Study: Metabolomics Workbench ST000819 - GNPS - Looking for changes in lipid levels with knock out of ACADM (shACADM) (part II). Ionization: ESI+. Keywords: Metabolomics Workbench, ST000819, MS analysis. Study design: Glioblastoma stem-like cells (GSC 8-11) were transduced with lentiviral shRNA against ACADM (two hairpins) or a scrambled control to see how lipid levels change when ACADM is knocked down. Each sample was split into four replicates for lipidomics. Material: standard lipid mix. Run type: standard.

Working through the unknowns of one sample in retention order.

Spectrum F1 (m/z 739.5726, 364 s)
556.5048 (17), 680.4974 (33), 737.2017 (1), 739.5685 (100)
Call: C40H81N2NaO6P+; most likely C40H81N2O6P as [M+Na]+. No structure assigned.
Peak assignments: 739.5685 C40H81N2NaO6P+ (precursor); 680.4974 C37H72NNaO6P+ (loss of C3H9N)

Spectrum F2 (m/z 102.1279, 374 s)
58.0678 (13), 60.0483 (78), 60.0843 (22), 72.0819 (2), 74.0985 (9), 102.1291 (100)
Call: Ion formula probably C6H16N+. Much of the strong signal is not assigned to this ion.

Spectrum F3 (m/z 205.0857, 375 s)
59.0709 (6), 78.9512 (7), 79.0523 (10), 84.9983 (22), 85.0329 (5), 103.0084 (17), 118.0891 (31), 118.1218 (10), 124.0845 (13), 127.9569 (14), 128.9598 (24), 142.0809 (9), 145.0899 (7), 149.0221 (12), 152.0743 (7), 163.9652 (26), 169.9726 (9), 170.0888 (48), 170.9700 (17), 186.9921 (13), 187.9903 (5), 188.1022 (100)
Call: Ion formula probably C12H13O3+. The call may need more than this one scan. Much of the strong signal is not assigned to this ion.

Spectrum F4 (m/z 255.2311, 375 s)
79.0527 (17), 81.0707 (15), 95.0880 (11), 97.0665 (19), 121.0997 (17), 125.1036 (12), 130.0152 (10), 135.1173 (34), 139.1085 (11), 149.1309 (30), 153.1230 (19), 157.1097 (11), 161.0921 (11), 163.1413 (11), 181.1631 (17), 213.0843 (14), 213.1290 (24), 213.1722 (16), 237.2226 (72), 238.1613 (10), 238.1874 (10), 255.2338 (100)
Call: Tentatively the lipid FA 16:1 (C16H30O2, [M+H]+).

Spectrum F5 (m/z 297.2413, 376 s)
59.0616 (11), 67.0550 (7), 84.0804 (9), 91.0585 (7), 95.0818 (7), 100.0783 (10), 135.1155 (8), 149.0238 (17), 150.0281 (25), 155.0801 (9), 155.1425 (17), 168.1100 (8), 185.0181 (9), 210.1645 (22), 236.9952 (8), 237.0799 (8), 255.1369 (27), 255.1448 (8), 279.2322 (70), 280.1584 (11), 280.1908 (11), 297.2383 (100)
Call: Precursor loses H2O to 279.2322. Small ions: 84.0804 C5H10N+, 67.0550 C5H7+, 59.0616 C2H7N2+.

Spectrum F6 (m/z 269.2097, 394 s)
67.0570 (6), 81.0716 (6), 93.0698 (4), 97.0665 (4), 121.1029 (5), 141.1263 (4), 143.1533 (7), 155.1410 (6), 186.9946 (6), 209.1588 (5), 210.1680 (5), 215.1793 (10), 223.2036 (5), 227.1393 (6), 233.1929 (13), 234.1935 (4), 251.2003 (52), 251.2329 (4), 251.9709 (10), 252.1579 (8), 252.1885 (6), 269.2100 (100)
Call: Ion formula probably C16H29O3+.

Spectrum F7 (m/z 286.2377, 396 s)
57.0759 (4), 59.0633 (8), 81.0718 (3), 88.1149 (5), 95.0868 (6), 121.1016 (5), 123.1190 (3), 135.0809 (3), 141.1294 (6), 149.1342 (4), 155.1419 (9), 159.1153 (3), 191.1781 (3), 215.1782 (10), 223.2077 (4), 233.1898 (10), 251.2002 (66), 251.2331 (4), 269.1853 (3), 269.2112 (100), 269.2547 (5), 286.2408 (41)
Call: Ion formula probably C16H32NO3+.
Peak assignments: 286.2408 C16H32NO3+ (precursor); 269.2112 C16H29O3+ (loss of NH3); 251.2002 C16H27O2+ (loss of H2O + NH3); 233.1898 C16H25O+ (loss of 2 H2O + NH3); 215.1782 C16H23+ (loss of H9NO3); 155.1419 C10H19O+; 121.1016 C9H13+; 95.0868 C7H11+

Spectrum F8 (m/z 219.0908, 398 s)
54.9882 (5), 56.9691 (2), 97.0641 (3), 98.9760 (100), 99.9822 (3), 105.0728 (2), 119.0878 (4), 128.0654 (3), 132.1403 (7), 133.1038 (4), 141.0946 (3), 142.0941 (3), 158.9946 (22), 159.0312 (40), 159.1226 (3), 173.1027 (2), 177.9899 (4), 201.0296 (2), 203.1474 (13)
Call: Reads as metal adduct ion.

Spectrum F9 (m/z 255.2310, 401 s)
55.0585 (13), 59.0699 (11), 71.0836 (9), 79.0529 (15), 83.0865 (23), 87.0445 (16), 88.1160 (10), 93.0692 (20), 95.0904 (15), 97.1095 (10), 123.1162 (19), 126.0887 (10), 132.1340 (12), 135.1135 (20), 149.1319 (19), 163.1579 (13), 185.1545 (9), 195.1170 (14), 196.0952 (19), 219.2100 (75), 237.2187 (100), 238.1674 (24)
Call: Precursor loses 2 H2O to 219.2100. Small ions: 87.0445 C4H7O2+, 83.0865 C6H11+.

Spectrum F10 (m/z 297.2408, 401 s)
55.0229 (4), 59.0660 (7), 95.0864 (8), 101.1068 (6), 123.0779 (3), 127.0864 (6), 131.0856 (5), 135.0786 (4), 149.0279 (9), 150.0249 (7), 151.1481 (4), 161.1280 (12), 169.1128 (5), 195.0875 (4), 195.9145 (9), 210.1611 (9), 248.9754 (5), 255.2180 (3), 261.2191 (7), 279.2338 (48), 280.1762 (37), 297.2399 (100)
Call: C18H33O3+; most likely C18H32O3 as [M+H]+. No structure assigned.

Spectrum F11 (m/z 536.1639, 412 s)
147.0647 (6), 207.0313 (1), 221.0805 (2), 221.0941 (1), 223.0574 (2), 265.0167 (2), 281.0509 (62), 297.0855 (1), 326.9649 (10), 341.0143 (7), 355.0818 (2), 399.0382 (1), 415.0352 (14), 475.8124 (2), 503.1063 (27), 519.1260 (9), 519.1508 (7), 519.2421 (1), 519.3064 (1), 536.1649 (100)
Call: Reads as siloxane background ion.

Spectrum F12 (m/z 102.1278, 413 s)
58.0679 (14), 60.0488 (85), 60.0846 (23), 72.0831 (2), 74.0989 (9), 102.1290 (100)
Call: Ion formula probably C6H16N+. Much of the strong signal is not assigned to this ion.

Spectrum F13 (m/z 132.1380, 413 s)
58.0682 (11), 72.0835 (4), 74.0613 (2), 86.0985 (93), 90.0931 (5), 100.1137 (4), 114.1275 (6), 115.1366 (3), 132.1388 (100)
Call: The ion is C7H18NO+. A better scan would help confirm this. Much of the strong signal is not assigned to this ion.

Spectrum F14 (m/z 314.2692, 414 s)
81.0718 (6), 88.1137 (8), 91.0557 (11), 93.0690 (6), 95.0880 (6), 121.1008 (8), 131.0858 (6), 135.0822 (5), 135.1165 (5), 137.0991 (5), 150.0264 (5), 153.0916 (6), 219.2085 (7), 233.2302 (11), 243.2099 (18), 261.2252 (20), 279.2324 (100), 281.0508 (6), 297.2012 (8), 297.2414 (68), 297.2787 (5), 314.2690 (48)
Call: C18H36NO3+; most likely C18H32O3 as [M+NH4]+. No structure assigned.
Peak assignments: 314.2690 C18H36NO3+ (precursor); 297.2414 C18H33O3+ (loss of NH3); 279.2324 C18H31O2+ (loss of H2O + NH3); 243.2099 C18H27+ (loss of H9NO3); 153.0916 C9H13O2+; 135.1165 C10H15+; 131.0858 C10H11+; 121.1008 C9H13+; 93.0690 C7H9+

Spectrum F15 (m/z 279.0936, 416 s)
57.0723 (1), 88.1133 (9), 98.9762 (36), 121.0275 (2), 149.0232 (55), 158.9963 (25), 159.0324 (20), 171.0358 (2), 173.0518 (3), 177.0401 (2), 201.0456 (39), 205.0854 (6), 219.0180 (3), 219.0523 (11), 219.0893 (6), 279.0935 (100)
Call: The ion is C18H16OP+. Much of the strong signal is not assigned to this ion.

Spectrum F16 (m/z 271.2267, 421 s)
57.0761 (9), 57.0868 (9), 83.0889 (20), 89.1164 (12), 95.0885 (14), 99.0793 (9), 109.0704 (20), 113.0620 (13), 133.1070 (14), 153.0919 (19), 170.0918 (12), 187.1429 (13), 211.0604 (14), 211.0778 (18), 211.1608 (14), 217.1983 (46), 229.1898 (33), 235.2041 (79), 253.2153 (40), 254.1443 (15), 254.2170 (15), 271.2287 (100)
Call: Ion formula probably C16H31O3+.

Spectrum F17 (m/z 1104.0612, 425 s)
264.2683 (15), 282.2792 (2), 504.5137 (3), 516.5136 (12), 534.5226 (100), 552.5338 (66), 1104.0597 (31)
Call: Ion formula probably C70H139N2O6+. Much of the strong signal is not assigned to this ion.

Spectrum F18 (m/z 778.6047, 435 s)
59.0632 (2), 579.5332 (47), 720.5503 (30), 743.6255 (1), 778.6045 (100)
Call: Ion formula probably C44H86NNaO6P+. This ion alone may not settle the call.

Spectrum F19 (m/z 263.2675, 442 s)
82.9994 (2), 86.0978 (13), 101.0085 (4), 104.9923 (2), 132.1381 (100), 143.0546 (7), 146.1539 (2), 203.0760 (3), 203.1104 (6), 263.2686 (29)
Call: The ion at 132.1381 would be the monomer if this is a proton-bound dimer. Small ions: 132.1381 C7H18NO+.

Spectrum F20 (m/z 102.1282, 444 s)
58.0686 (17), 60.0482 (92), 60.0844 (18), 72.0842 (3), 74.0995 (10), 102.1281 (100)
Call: Ion formula probably C6H16N+. Much of the strong signal is not assigned to this ion.

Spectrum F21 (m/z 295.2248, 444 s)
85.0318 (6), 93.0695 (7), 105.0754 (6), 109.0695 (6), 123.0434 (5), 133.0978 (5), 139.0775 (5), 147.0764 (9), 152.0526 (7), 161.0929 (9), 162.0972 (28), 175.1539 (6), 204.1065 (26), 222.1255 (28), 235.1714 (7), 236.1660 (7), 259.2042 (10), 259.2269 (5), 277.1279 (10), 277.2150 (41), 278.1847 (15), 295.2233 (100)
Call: Precursor loses H2O to 277.2150, 2 H2O to 259.2042.

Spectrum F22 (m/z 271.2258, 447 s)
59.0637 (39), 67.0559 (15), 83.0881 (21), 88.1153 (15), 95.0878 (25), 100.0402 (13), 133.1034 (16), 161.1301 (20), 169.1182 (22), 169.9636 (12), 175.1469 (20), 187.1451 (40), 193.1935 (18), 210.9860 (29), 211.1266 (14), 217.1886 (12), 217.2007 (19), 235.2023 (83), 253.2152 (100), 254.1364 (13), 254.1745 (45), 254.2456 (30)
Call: The ion is C16H31O3+.
